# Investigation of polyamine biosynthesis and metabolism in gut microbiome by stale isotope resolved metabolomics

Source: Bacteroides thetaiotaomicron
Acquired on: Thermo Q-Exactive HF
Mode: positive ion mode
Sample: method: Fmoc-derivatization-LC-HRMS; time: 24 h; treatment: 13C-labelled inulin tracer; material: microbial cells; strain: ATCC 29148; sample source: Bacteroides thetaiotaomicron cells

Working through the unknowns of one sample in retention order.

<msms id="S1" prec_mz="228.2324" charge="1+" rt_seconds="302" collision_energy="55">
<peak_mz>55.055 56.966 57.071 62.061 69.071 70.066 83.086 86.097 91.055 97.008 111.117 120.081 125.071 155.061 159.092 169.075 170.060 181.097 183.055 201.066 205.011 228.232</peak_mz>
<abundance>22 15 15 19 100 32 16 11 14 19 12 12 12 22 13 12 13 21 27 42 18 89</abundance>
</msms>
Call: Likely formula C14H29NO ([M+H]+, ion C14H30NO+).

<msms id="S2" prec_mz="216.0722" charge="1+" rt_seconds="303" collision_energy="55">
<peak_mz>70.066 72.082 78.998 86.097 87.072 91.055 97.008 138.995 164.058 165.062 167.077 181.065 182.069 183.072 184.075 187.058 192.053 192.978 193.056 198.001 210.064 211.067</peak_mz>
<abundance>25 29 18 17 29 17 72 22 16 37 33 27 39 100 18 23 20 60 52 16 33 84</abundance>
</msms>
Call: Not annotated.

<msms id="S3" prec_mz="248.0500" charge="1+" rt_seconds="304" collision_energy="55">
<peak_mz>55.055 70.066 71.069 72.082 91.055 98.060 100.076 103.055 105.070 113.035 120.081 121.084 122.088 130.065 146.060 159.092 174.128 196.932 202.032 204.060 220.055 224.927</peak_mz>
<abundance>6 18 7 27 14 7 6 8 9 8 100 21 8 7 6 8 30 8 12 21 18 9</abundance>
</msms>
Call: Small ions: 146.060 C9H8NO+, 130.065 C9H8N+, 113.035 C4H5N2O2+, 105.070 C8H9+, 103.055 C8H7+, 91.055 C7H7+. The spectrum may be mixed.
